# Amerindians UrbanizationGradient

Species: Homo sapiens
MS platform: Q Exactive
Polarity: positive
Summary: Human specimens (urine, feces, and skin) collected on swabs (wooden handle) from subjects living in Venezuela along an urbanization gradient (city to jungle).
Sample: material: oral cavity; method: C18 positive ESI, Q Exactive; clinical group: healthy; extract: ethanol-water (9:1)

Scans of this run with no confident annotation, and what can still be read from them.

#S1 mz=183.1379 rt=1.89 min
{"data": {"71.0495": [2341, "C4H7O+"], "97.0649": [5186, "C6H9O+"], "99.0441": [2610, "C5H7O2+"], "99.0805": [4175, "C6H11O+"], "113.9638": 10000, "123.0805": [2729, "C8H11O+"], "125.0598": [3237, "C7H9O2+"], "131.9743": 4812, "159.9693": 2247, "165.0913": 2607}}
ID: Likely formula C11H18O2 ([M+H]+, ion C11H19O2+). Estimated probability 0.74.

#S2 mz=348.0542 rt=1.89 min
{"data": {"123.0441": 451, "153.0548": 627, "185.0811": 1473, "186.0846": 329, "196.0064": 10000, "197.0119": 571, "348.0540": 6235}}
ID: Tentative formulas, best first: C16H14NO6S+ (score 0.64, explains 88%). If right, neutral C16H13NO6S, [M+H]+. Assuming C16H14NO6S+: fragments: 196.0064 C8H6NO3S+, 153.0548 C8H9O3+, 123.0441 C7H7O2+. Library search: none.

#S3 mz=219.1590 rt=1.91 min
{"data": {"71.0495": [5493, "C4H7O+"], "73.0652": [4348, "C4H9O+"], "95.0858": [4866, "C7H11+"], "97.0650": [7373, "C6H9O+"], "99.0442": [4270, "C5H7O2+"], "99.0806": [5972, "C6H11O+"], "165.0914": 3716, "172.9527": 8311, "183.1022": 10000, "183.1381": [7803, "C11H19O2+"]}}
ID: Likely formula C11H22O4 ([M+H]+, ion C11H23O4+). Estimated probability 0.94.

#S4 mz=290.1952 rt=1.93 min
{"data": {"70.0654": [2142, "C4H8N+"], "99.0441": [3066, "C5H7O2+"], "123.0441": [5298, "C7H7O2+"], "139.0391": [10000, "C7H7O3+"], "147.0439": [2310, "C9H7O2+"], "183.1018": 2168, "209.1532": [5093, "C13H21O2+"], "230.1383": [3582, "C11H20NO4+"], "237.1125": 3430, "255.1224": 2715}}
ID: Tentative composition C14H28NO5+. This scan alone may not settle the call. Estimated probability 0.72.

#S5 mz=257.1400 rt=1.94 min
{"data": {"84.9598": 3105, "85.0650": [3494, "C5H9O+"], "99.0442": [10000, "C5H7O2+"], "107.0857": [3208, "C8H11+"], "111.0807": [3108, "C7H11O+"], "123.0805": [3396, "C8H11O+"], "137.0596": [3098, "C8H9O2+"], "137.0961": [4011, "C9H13O+"], "143.0943": 4773, "257.1362": [3459, "precursor"]}}
ID: Likely formula C13H20O5 ([M+H]+, ion C13H21O5+). This scan alone may not settle the call. Estimated probability 0.73.
Candidates for C13H20O5 [M+H]+, with the chance of each: 2-[4-(3-Hydroxypropyl)-2-methoxyphenoxy]-1,3-propanediol, COc1cc(CCCO)ccc1OC(CO)CO 18%; none of these 82%

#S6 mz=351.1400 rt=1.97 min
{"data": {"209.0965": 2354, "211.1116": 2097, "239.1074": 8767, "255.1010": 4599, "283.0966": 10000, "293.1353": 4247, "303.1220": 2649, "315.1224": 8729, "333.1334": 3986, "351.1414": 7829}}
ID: Formula: undetermined. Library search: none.

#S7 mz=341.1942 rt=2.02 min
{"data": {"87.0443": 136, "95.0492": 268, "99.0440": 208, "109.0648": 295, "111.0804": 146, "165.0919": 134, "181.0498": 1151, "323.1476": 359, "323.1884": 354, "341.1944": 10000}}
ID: Small ions: 87.0443 C4H7O2+. Formula: undetermined. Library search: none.

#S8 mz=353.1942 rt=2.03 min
{"data": {"109.0648": [136, "C7H9O+"], "181.0497": [2428, "C9H9O4+"], "219.0179": 157, "237.0286": 161, "248.0657": 320, "313.0754": 298, "321.0955": 479, "335.1472": 205, "335.1844": [746, "C17H28NaO5+"], "353.1944": [10000, "precursor"]}}
ID: Likely formula C17H30O6 ([M+Na]+, ion C17H30NaO6+). This scan alone may not settle the call. Estimated probability 0.77.

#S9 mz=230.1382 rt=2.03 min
{"data": {"97.0288": [1366, "C5H5O2+"], "107.0857": [1605, "C8H11+"], "109.1015": [1289, "C8H13+"], "119.0855": [2031, "C9H11+"], "133.1013": 4199, "137.0961": [1816, "C9H13O+"], "151.1119": [4021, "C10H15O+"], "179.1069": 10000, "197.1176": 7139, "215.1280": 2827}}
ID: Tentative composition C11H20NO4+. Estimated probability 0.85.

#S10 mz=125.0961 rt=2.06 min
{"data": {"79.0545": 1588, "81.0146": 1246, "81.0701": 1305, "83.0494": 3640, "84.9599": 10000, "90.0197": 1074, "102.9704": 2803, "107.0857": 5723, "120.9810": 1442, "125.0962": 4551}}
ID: Likely formula C8H12O ([M+H]+, ion C8H13O+).

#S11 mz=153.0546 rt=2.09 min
{"data": {"65.0390": [1497, "C5H5+"], "93.0336": [1378, "C6H5O+"], "93.0700": 1906, "107.0856": 1965, "109.1013": 1705, "111.0442": [10000, "C6H7O2+"], "111.0804": 872, "125.0598": [5938, "C7H9O2+"], "135.1168": 1126, "153.0548": [2472, "precursor"]}}
ID: Likely formula C8H8O3 ([M+H]+, ion C8H9O3+). Estimated probability 0.73.

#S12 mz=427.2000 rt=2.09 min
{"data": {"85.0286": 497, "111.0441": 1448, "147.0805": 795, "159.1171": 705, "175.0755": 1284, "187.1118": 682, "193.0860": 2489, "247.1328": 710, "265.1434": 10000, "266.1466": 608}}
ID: Reads as calcium adduct ion (CaC18H33N3O6+). Estimated probability 0.51.

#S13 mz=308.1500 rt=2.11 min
{"data": {"94.0652": [507, "C6H8N+"], "99.0441": [403, "C5H7O2+"], "101.0600": [383, "C5H9O2+"], "131.0492": [572, "C9H7O+"], "136.0761": [432, "C8H10NO+"], "154.0865": [520, "C8H12NO2+"], "191.0704": [2627, "C11H11O3+"], "193.0860": [565, "C11H13O3+"], "208.0977": [377, "C11H14NO3+"], "308.1490": [10000, "precursor"]}}
ID: Tentative composition C16H22NO5+. Estimated probability 0.77.

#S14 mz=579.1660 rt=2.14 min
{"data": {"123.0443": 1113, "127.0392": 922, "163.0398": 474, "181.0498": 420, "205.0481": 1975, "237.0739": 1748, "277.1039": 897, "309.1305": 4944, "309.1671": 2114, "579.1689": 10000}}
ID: Small ions: 127.0392 C6H7O3+, 123.0443 C7H7O2+. Formula: undetermined. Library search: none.

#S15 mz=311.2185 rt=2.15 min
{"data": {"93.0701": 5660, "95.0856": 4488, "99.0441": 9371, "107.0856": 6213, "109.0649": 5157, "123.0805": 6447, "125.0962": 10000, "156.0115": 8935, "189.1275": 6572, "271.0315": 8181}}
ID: Small ions: 107.0856 C8H11+, 95.0856 C7H11+, 93.0701 C7H9+. Formula: undetermined. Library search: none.

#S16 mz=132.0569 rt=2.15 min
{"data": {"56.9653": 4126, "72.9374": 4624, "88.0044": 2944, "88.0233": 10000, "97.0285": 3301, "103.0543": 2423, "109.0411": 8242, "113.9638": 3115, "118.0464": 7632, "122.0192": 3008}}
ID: Small ions: 103.0543 C8H7+. Formula: undetermined. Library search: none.

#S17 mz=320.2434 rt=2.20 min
{"data": {"99.0442": [1025, "C5H7O2+"], "109.0648": [812, "C7H9O+"], "111.0805": [10000, "C7H11O+"], "125.0963": [2502, "C8H13O+"], "127.0755": [938, "C7H11O2+"], "141.0910": [1426, "C8H13O2+"], "221.1540": [2705, "C14H21O2+"], "239.1643": [3469, "C14H23O3+"], "257.1747": [4045, "C14H25O4+"], "267.1586": 958}}
ID: Likely formula C16H30O5 ([M+NH4]+, ion C16H34NO5+). Estimated probability 0.88.

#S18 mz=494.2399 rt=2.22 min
{"data": {"85.0286": [2668, "C4H5O2+"], "107.0492": [1588, "C7H7O+"], "131.0493": [1610, "C9H7O+"], "133.0649": [4829, "C9H9O+"], "177.0911": [1562, "C11H13O2+"], "211.0756": [1924, "C14H11O2+"], "225.0914": [1368, "C15H13O2+"], "237.0914": [1625, "C16H13O2+"], "279.1378": 10000, "297.1481": [5898, "C19H21O3+"]}}
ID: Likely formula C25H32O9 ([M+NH4]+, ion C25H36NO9+). Estimated probability 0.86.

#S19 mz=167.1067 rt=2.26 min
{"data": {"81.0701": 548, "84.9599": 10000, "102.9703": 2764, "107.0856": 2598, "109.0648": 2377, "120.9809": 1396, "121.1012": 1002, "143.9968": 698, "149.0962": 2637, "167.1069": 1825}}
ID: Likely formula C10H14O2 ([M+H]+, ion C10H15O2+).

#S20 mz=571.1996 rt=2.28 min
{"data": {"181.0497": [3242, "C9H9O4+"], "189.0912": [1083, "C12H13O2+"], "201.0912": 347, "219.1020": [10000, "C13H15O3+"], "220.1053": 2408}}
ID: Tentative composition C26H35O14+. Estimated probability 0.85.

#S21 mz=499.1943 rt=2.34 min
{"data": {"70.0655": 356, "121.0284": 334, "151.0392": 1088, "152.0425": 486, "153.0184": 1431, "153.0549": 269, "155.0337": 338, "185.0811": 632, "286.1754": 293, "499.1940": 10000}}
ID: Small ions: 153.0549 C8H9O3+, 70.0655 C4H8N+. Formula: undetermined. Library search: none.

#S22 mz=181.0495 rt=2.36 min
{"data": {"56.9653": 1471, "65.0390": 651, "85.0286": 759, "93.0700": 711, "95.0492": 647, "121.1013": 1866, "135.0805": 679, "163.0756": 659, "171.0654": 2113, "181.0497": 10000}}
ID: The ion is C9H9O4+. This scan alone may not settle the call.

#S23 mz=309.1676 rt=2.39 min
{"data": {"85.0650": [524, "C5H9O+"], "99.0442": [728, "C5H7O2+"], "109.0650": [649, "C7H9O+"], "123.0804": [533, "C8H11O+"], "125.0962": [544, "C8H13O+"], "137.0600": [469, "C8H9O2+"], "149.0961": [534, "C10H13O+"], "251.1257": [786, "C12H20NaO4+"], "291.1562": [1177, "C15H24NaO4+"], "309.1661": [10000, "precursor"]}}
ID: Tentative composition C15H26NaO5+. Estimated probability 0.64.

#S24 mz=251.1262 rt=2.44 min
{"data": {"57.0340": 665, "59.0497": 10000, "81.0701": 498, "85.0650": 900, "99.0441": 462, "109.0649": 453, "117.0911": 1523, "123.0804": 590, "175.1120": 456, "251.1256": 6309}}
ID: Small ions: 85.0650 C5H9O+, 59.0497 C3H7O+, 57.0340 C3H5O+. Formula: undetermined. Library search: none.

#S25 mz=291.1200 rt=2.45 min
{"data": {"99.0442": [1016, "C5H7O2+"], "109.0649": [499, "C7H9O+"], "109.1014": [571, "C8H13+"], "111.0806": [669, "C7H11O+"], "123.0805": [772, "C8H11O+"], "127.1117": [501, "C8H15O+"], "153.0912": [674, "C9H13O2+"], "209.1537": 1211, "227.1644": 1367, "291.1205": [10000, "precursor"]}}
ID: Likely formula C14H20O5 ([M+Na]+, ion C14H20NaO5+). This scan alone may not settle the call. Estimated probability 0.70.

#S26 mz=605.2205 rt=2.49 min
{"data": {"181.0498": [606, "C9H9O4+"], "185.0425": [465, "C6H10NaO5+"], "189.0523": [1512, "C9H10NaO3+"], "249.1119": [137, "C14H17O4+"], "307.1505": [160, "C15H24NaO5+"], "309.0936": [150, "C13H18NaO7+"], "427.1357": [369, "C21H24NaO8+"], "442.1607": [734, "C22H27NaO8+•"], "443.1680": [1698, "C22H28NaO8+"], "605.2212": [10000, "precursor"]}}
ID: Tentatively Tortoside B (Manglieside E), COc1cc(C2OCC(Cc3cc(OC)c(OC4OC(CO)C(O)C(O)C4O)c(OC)c3)C2CO)cc(OC)c1O or a related isomer (C28H38O13, [M+Na]+). Estimated probability 0.51.
Candidates for C28H38O13 [M+Na]+, with the chance of each: Tortoside B (Manglieside E), COc1cc(C2OCC(Cc3cc(OC)c(OC4OC(CO)C(O)C(O)C4O)c(OC)c3)C2CO)cc(OC)c1O 19%; 5,5'-Dimethoxylariciresinol 4-O-glucoside, COc1cc(CC2COC(c3cc(OC)c(OC4OC(CO)C(O)C(O)C4O)c(OC)c3)C2CO)cc(OC)c1O 15%; COc1cc(C2CC(CO)C(Cc3cc(OC)c(OC4OC(CO)C(O)C(O)C4O)c(OC)c3)O2)cc(OC)c1O 7%; none of these 59%

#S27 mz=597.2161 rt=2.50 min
{"data": {"127.0391": [1388, "C6H7O3+"], "167.0705": [8223, "C9H11O3+"], "181.0497": [10000, "C9H9O4+"], "187.0757": [1326, "C12H11O2+"], "233.0810": [9639, "C13H13O4+"], "263.0916": [2930, "C14H15O5+"], "347.1500": [1229, "C19H23O6+"], "387.1450": [1132, "C21H23O7+"], "399.1443": [1224, "C22H23O7+"], "417.1548": [5376, "C22H25O8+"]}}
ID: Tentatively COc1cc(C(=O)C2COC(c3cc(OC)c(OC4OC(CO)C(O)C(O)C4O)c(OC)c3)C2CO)cc(OC)c1O or a related isomer (C28H36O14, [M+H]+). Likely class: Lignan glycosides. Estimated probability 0.51.

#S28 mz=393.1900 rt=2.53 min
{"data": {"137.0599": [3538, "C8H9O2+"], "149.0236": [858, "C8H5O3+"], "151.0756": [916, "C9H11O2+"], "161.0600": [959, "C10H9O2+"], "163.0756": [1553, "C10H11O2+"], "167.0706": [3298, "C9H11O3+"], "177.0912": [10000, "C11H13O2+"], "193.0861": [5312, "C11H13O3+"], "195.1019": [895, "C11H15O3+"], "260.1506": 2791}}
ID: Likely formula C21H28O7 ([M+H]+, ion C21H29O7+). Estimated probability 0.73.

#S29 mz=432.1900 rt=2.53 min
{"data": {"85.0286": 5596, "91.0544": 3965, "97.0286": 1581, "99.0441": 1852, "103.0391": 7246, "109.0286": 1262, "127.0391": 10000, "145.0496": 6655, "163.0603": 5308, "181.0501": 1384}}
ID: Small ions: 109.0286 C6H5O2+, 103.0391 C4H7O3+, 97.0286 C5H5O2+, 91.0544 C7H7+, 85.0286 C4H5O2+. Formula: undetermined. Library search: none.

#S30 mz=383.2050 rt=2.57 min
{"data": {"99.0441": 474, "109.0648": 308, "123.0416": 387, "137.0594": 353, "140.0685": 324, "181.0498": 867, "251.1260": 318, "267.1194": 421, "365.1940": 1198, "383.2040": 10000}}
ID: Mass differences fit H2O to 365.1940. Formula: undetermined. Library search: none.
